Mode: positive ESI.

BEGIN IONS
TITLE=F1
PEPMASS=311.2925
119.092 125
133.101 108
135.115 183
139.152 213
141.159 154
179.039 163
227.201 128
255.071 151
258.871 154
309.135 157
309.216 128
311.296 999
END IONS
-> Tentative composition C20H39O2+. This scan alone may not settle the call. Elutes at 12.0 min.

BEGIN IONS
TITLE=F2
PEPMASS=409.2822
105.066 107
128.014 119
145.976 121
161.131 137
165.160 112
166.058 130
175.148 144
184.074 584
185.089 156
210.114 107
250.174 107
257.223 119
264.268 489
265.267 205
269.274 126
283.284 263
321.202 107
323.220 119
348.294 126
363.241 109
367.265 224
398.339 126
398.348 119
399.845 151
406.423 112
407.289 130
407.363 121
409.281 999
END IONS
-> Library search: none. Formula: undetermined. Neutral losses: C2H6O to 363.241. Elutes at 12.5 min.

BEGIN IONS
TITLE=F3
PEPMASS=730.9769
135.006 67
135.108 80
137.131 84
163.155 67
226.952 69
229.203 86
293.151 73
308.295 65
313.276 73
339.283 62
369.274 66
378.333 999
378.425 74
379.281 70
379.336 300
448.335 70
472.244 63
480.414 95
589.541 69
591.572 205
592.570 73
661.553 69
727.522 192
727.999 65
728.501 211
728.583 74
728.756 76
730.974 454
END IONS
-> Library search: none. Formula: undetermined. Small ions: 163.155 C6H19N4O+. Elutes at 12.8 min.

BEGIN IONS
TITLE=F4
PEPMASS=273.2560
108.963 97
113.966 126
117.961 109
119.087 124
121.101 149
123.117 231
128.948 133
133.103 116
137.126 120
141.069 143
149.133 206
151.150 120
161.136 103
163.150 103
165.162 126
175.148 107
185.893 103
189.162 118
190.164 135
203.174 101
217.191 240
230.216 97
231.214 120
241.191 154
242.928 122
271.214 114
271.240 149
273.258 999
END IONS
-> The ion is C20H33+. This scan alone may not settle the call. Elutes at 12.3 min.

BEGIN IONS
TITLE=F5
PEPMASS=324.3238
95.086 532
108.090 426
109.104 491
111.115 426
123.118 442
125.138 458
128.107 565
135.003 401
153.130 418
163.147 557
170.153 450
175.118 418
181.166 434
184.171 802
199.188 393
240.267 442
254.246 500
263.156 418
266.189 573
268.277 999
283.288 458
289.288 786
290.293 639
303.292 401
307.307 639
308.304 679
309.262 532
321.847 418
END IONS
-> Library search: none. Candidate ion formulas, none certain: C21H42NO+ (score 0.30, explains 66%). Small ions: 123.118 C9H15+, 111.115 C8H15+, 95.086 C7H11+. Elutes at 12.9 min.

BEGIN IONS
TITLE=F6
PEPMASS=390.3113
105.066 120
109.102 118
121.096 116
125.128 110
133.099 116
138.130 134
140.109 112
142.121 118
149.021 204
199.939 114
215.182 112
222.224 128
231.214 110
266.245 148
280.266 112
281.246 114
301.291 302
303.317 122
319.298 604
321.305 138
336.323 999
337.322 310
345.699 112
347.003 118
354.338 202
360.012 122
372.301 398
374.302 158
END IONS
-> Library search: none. Formula: undetermined. Neutral losses: H2O to 372.301. Small ions: 109.102 C8H13+. Elutes at 11.5 min.

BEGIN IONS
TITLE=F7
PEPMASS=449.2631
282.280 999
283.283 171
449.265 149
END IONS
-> C25H41N2OS2+; most likely C25H40N2OS2 as [M+H]+. No structure assigned. (p = 0.71). Elutes at 13.3 min.
Ranked candidates for C25H40N2OS2 [M+H]+: CCCCCCCCCCCCCCCC(=O)NCCSc1nc2ccccc2s1 (in silico), p=21%; other, p=79%

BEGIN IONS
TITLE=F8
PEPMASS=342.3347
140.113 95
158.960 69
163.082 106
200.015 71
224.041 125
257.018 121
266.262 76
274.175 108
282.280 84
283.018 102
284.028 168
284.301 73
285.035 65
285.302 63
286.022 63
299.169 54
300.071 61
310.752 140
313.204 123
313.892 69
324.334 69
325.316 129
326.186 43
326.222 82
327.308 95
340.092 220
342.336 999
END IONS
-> Tentative composition C21H44NO2+. This scan alone may not settle the call. Elutes at 12.5 min.

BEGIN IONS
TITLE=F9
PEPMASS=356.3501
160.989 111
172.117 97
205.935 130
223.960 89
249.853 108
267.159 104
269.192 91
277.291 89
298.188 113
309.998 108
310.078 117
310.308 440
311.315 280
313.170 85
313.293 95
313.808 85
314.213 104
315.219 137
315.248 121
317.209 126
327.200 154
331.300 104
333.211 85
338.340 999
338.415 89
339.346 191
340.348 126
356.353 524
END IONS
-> Tentative composition C22H46NO2+. This scan alone may not settle the call. Elutes at 10.3 min.

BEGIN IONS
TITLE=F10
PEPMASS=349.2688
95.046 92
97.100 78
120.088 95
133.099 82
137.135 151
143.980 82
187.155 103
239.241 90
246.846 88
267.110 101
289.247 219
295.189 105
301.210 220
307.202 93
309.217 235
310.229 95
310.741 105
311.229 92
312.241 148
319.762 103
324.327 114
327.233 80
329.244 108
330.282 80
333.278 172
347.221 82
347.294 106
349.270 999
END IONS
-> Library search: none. Formula: undetermined. Neutral losses: C2H4O2 to 289.247. Small ions: 97.100 C7H13+. Elutes at 12.4 min.

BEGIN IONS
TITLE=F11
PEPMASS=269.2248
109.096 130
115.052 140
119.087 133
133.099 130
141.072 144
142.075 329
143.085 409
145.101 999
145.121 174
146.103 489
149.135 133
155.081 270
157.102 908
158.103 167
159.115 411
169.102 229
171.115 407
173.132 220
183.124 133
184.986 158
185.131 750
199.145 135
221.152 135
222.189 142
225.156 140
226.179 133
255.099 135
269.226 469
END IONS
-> The ion is C20H29+. This scan alone may not settle the call. (p = 0.90). Elutes at 11.4 min.

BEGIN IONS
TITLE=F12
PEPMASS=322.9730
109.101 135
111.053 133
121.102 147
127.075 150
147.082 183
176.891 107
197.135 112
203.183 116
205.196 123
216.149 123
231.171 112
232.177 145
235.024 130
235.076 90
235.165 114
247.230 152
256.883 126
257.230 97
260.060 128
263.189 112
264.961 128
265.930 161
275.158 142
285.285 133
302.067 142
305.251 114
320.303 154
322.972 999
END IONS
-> Tentative composition C14H8N2NaS3+. Another ion of the same compound would help confirm this. Much of the strong signal is not assigned to this ion. Elutes at 9.8 min.

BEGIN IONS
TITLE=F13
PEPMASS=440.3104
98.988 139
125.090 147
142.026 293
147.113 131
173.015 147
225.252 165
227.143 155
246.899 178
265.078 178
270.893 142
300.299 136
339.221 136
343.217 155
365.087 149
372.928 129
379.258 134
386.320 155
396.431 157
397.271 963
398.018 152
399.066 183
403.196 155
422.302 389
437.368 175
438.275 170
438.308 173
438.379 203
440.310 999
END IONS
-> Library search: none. Candidate ion formulas, none certain: C21H47NO6P+ (score 0.11, explains 32%). Elutes at 9.3 min.

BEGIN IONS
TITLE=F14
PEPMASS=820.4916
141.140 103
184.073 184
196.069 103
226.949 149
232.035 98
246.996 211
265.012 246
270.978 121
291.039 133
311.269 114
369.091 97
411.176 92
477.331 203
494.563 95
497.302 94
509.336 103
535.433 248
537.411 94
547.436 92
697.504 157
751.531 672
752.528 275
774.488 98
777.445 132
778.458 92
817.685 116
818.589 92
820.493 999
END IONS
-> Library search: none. Formula: undetermined. Neutral losses: CH2O2 to 774.488. Small ions: 141.140 C8H17N2+. Elutes at 13.2 min.

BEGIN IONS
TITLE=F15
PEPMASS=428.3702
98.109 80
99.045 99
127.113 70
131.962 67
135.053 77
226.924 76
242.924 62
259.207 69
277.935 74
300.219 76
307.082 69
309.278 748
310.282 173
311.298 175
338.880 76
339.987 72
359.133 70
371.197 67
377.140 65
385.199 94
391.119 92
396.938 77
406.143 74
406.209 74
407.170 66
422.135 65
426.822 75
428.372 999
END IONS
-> Tentative composition C25H50NO4+. This scan alone may not settle the call. (p = 0.76). Elutes at 9.8 min.

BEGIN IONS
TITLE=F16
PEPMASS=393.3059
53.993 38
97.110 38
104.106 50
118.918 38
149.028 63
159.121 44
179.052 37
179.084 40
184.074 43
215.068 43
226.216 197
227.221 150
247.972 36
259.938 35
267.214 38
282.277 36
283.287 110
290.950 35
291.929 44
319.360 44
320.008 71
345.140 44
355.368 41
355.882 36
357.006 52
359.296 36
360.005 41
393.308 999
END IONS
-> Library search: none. Formula: undetermined. Small ions: 104.106 C5H14NO+. Elutes at 11.8 min.

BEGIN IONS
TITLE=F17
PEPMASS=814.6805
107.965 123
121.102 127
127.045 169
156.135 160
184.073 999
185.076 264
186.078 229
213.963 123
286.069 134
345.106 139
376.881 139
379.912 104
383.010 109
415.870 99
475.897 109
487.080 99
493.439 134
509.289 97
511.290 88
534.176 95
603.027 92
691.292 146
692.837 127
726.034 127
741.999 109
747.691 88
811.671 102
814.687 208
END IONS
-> Tentative composition C46H93N3O6P+. This scan alone may not settle the call. Elutes at 11.1 min.

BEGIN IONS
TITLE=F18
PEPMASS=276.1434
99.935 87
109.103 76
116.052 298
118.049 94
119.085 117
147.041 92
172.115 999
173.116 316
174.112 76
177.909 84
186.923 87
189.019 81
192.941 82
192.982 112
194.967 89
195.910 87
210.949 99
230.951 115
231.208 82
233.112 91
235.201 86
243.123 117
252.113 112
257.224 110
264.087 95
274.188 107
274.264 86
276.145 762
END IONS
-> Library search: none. Formula: undetermined. Small ions: 118.049 C4H8NO3+, 109.103 C8H13+. Elutes at 10.2 min.

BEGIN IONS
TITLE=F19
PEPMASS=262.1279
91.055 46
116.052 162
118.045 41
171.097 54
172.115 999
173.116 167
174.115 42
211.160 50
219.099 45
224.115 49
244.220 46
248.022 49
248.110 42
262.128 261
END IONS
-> Fragment formulas: 172.115 C9H18NS+, 116.052 C5H10NS+. Tentative composition C12H24NOS2+. (p = 0.51). Elutes at 9.4 min.

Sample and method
Organism: Actinomyces meyeri
Instrument: maXis
Preparation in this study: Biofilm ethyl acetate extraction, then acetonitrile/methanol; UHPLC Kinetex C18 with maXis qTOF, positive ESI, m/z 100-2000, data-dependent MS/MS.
Sample: material: biofilm extract
Study: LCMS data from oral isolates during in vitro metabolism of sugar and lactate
